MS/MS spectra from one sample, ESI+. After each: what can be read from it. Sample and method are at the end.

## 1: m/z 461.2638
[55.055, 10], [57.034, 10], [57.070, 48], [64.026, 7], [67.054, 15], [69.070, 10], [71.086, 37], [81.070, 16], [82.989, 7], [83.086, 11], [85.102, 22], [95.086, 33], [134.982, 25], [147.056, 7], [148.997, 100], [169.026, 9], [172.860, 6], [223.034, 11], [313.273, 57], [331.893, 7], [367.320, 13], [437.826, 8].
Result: Tentatively CCCCCCCCCCCCCCCC(=O)OCC(O)COP(=O)(O)OCC or a related isomer (C21H43O7P, [M+Na]+). Estimated probability 0.51. RT = 242 s.
Ranked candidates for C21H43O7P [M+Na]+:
  CCCCCCCCCCCCCCCC(=O)OCC(O)COP(=O)(O)OCC 27%
  CCCCCCCCCCCCCCCC(=O)OCC(O)COP(=O)(OC)OC 22%
  other 51%
Peak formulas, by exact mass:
  313.273: C19H37O3+
  223.034: C5H13NaO6P+
  148.997: C2H7NaO4P+
  134.982: CH5NaO4P+
  95.086: C7H11+
  85.102: C6H13+
  83.086: C6H11+
  81.070: C6H9+
  71.086: C5H11+
  69.070: C5H9+
  67.054: C5H7+
  57.070: C4H9+
  57.034: C3H5O+
  55.055: C4H7+

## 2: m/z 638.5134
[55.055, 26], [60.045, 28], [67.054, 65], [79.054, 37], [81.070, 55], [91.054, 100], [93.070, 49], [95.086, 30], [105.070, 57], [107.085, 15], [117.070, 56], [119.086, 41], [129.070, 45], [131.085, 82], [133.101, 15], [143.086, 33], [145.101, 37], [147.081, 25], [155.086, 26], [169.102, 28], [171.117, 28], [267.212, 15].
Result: Best ion formula, uncertain: C41H68NO4+. Estimated probability 0.80. RT = 274 s.
Peak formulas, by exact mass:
  171.117: C13H15+
  169.102: C13H13+
  155.086: C12H11+
  147.081: C10H11O+
  145.101: C11H13+
  143.086: C11H11+
  133.101: C10H13+
  131.085: C10H11+
  129.070: C10H9+
  119.086: C9H11+
  117.070: C9H9+
  107.085: C8H11+
  105.070: C8H9+
  95.086: C7H11+
  93.070: C7H9+
  91.054: C7H7+
  81.070: C6H9+
  79.054: C6H7+
  67.054: C5H7+
  60.045: C2H6NO+
  55.055: C4H7+

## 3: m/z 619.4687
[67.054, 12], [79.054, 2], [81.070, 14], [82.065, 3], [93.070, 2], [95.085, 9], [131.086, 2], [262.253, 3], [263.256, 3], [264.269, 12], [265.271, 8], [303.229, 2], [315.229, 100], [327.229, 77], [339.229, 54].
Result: Low-mass fragments fit 95.085 C7H11+, 81.070 C6H9+, 67.054 C5H7+. No formula scored well. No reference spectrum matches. RT = 277 s

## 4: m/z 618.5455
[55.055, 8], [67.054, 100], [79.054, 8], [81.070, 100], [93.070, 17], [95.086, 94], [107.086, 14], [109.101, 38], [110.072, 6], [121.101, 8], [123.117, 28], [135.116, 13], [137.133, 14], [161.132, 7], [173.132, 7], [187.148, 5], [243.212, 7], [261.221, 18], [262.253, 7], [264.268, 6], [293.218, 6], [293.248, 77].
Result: Best ion formula, uncertain: C39H72NO4+. RT = 285 s.
Peak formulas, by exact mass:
  293.248: C19H33O2+
  264.268: C18H34N+
  262.253: C18H32N+
  261.221: C18H29O+
  187.148: C14H19+
  173.132: C13H17+
  161.132: C12H17+
  137.133: C10H17+
  135.116: C10H15+
  123.117: C9H15+
  121.101: C9H13+
  109.101: C8H13+
  107.086: C8H11+
  95.086: C7H11+
  93.070: C7H9+
  81.070: C6H9+
  79.054: C6H7+
  67.054: C5H7+
  55.055: C4H7+

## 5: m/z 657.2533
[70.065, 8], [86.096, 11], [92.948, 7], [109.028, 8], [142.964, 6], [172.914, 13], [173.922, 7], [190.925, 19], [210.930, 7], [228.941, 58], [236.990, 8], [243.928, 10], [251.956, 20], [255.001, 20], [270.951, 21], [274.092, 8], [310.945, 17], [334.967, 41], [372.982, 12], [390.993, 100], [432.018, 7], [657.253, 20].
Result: Low-mass fragments fit 109.028 C6H5O2+, 86.096 C5H12N+, 70.065 C4H8N+. No formula scored well. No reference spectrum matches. RT = 344 s

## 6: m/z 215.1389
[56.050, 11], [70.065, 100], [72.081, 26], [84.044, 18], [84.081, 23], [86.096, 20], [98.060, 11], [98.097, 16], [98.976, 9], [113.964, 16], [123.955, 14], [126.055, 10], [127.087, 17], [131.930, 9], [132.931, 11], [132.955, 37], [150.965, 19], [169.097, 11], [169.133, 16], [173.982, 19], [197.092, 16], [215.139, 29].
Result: C10H19N2O3+; most likely C10H18N2O3 as [M+H]+. No structure assigned. Estimated probability 0.76. RT = 353 s.
Ranked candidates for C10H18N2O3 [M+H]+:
  H-Pro-Val-OH, CC(C)C(NC(=O)C1CCCN1)C(=O)O 24%
  other 76%
Peak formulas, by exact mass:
  215.139: C10H19N2O3+ precursor
  169.133: C9H17N2O+ loss of CH2O2
  169.097: C8H13N2O2+ loss of C2H6O
  127.087: C6H11N2O+ loss of C4H8O2
  126.055: C6H8NO2+ loss of C4H11NO
  98.097: C6H12N+
  98.060: C5H8NO+
  86.096: C5H12N+
  84.081: C5H10N+
  84.044: C4H6NO+
  72.081: C4H10N+
  70.065: C4H8N+
  56.050: C3H6N+

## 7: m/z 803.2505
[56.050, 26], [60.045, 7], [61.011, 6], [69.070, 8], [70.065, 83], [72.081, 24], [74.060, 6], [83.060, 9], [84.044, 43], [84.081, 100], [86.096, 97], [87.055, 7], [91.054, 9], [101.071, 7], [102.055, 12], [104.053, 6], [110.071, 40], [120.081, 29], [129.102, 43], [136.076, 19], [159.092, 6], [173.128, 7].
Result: Low-mass fragments fit 173.128 C8H17N2O2+, 159.092 C10H11N2+, 136.076 C8H10NO+, 129.102 C6H13N2O+, 120.081 C8H10N+, 110.071 C5H8N3+, 102.055 C4H8NO2+, 101.071 C4H9N2O+, 91.054 C7H7+, 87.055 C3H7N2O+, 86.096 C5H12N+, 84.081 C5H10N+, 84.044 C4H6NO+, 83.060 C4H7N2+, 74.060 C3H8NO+, 72.081 C4H10N+, 70.065 C4H8N+, 69.070 C5H9+, 60.045 C2H6NO+, 56.050 C3H6N+. No formula scored well. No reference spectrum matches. RT = 363 s

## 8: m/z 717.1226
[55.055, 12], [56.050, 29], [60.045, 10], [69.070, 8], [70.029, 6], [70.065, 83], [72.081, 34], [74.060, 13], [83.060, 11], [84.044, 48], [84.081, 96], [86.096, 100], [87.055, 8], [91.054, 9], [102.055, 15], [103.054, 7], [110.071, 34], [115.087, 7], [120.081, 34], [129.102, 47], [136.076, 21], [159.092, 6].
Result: Low-mass fragments fit 159.092 C10H11N2+, 136.076 C8H10NO+, 129.102 C6H13N2O+, 120.081 C8H10N+, 115.087 C5H11N2O+, 110.071 C5H8N3+, 103.054 C8H7+, 102.055 C4H8NO2+, 91.054 C7H7+, 87.055 C3H7N2O+, 86.096 C5H12N+, 84.081 C5H10N+, 84.044 C4H6NO+, 83.060 C4H7N2+, 74.060 C3H8NO+, 72.081 C4H10N+, 70.065 C4H8N+, 70.029 C3H4NO+, 69.070 C5H9+, 60.045 C2H6NO+, 56.050 C3H6N+, 55.055 C4H7+. No formula scored well. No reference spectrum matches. RT = 364 s

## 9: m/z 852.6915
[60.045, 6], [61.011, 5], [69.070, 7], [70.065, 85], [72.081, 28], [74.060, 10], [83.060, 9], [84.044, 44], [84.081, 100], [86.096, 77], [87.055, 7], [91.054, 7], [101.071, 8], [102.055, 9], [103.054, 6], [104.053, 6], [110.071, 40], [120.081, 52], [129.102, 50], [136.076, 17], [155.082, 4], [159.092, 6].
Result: Low-mass fragments fit 159.092 C10H11N2+, 136.076 C8H10NO+, 129.102 C6H13N2O+, 120.081 C8H10N+, 110.071 C5H8N3+, 103.054 C8H7+, 102.055 C4H8NO2+, 101.071 C4H9N2O+, 91.054 C7H7+, 87.055 C3H7N2O+, 86.096 C5H12N+, 84.081 C5H10N+, 84.044 C4H6NO+, 83.060 C4H7N2+, 74.060 C3H8NO+, 72.081 C4H10N+, 70.065 C4H8N+, 69.070 C5H9+, 60.045 C2H6NO+. No formula scored well. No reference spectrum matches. RT = 366 s

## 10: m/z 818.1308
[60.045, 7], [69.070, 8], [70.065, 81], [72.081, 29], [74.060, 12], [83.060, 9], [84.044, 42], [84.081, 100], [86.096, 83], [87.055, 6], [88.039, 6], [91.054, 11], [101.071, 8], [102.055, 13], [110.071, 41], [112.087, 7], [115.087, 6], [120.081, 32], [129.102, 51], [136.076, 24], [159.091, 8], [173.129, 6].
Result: Low-mass fragments fit 173.129 C8H17N2O2+, 159.091 C10H11N2+, 136.076 C8H10NO+, 129.102 C6H13N2O+, 120.081 C8H10N+, 115.087 C5H11N2O+, 112.087 C5H10N3+, 110.071 C5H8N3+, 102.055 C4H8NO2+, 101.071 C4H9N2O+, 91.054 C7H7+, 88.039 C3H6NO2+, 87.055 C3H7N2O+, 86.096 C5H12N+, 84.081 C5H10N+, 84.044 C4H6NO+, 83.060 C4H7N2+, 74.060 C3H8NO+, 72.081 C4H10N+, 70.065 C4H8N+, 69.070 C5H9+, 60.045 C2H6NO+. No formula scored well. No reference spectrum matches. RT = 369 s

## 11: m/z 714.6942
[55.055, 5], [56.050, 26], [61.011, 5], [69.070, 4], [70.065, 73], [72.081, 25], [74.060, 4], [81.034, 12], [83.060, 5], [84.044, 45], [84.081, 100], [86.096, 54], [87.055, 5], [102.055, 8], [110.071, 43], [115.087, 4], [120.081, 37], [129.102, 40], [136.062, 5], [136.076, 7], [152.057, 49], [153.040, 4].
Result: Low-mass fragments fit 136.076 C8H10NO+, 136.062 C5H6N5+, 129.102 C6H13N2O+, 120.081 C8H10N+, 110.071 C5H8N3+, 102.055 C4H8NO2+, 87.055 C3H7N2O+, 86.096 C5H12N+, 84.081 C5H10N+, 84.044 C4H6NO+, 83.060 C4H7N2+, 81.034 C5H5O+, 72.081 C4H10N+, 70.065 C4H8N+, 56.050 C3H6N+. No formula scored well. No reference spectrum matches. RT = 374 s

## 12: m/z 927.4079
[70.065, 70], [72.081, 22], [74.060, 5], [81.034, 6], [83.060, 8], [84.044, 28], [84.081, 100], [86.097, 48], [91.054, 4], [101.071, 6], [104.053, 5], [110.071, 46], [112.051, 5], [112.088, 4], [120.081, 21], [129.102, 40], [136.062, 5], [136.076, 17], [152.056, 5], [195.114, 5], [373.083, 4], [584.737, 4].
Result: Low-mass fragments fit 136.076 C8H10NO+, 129.102 C6H13N2O+, 120.081 C8H10N+, 110.071 C5H8N3+, 101.071 C4H9N2O+, 86.097 C5H12N+, 84.081 C5H10N+, 84.044 C4H6NO+, 83.060 C4H7N2+, 81.034 C5H5O+, 74.060 C3H8NO+, 72.081 C4H10N+, 70.065 C4H8N+. No formula scored well. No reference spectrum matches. RT = 375 s

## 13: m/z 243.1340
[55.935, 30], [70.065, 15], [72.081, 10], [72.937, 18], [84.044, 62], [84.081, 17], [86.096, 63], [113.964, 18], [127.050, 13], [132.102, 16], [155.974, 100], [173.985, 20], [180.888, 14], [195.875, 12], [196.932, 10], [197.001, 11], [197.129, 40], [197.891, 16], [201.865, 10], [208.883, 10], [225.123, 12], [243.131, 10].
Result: The ion is C11H19N2O4+. A better scan would help confirm this. RT = 394 s

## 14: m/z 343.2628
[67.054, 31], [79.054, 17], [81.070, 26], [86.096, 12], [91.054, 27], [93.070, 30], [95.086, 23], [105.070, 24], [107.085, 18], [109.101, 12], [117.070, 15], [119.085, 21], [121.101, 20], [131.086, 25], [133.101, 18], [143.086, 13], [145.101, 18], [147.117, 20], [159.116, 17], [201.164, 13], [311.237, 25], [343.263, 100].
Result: Neutral losses: CH4O to 311.237. Low-mass fragments fit 159.116 C12H15+, 147.117 C11H15+, 145.101 C11H13+, 143.086 C11H11+, 133.101 C10H13+, 131.086 C10H11+, 121.101 C9H13+, 119.085 C9H11+, 117.070 C9H9+, 109.101 C8H13+, 107.085 C8H11+, 105.070 C8H9+, 95.086 C7H11+, 93.070 C7H9+, 91.054 C7H7+, 86.096 C5H12N+, 81.070 C6H9+, 79.054 C6H7+, 67.054 C5H7+. No formula scored well. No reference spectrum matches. RT = 400 s

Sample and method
Organism: Mus musculus
Acquired on: Q Exactive
Preparation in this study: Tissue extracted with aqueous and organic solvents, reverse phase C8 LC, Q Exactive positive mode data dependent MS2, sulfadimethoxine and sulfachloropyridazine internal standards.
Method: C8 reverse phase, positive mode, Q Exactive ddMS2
Time: 12 days post infection
Material: small intestine tissue
Treatment: Trypanosoma cruzi infection
Distance from anus: 50 cm
Setting: duodenum
Health: Chagas disease
Study: Mice GIMap Small-Intestine Positive
